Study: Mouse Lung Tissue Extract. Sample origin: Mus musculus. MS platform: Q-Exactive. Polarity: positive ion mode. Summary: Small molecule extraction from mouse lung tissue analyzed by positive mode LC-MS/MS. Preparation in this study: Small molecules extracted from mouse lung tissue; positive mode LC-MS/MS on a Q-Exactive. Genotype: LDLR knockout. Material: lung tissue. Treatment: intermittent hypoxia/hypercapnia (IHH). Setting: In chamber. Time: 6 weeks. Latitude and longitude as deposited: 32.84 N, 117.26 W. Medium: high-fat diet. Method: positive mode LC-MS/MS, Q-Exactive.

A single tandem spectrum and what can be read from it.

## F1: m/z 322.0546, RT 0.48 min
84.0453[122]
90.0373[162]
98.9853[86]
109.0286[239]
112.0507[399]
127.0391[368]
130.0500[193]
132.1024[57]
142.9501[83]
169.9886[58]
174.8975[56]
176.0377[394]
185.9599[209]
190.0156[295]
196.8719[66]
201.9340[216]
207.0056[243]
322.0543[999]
By mass alone: 130.0500 C5H8NO3+, 84.0453 C4H6NO+. Often a marker: 84.0453 (glutamate or glutamine fragment); isomers are possible. No confident formula. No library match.
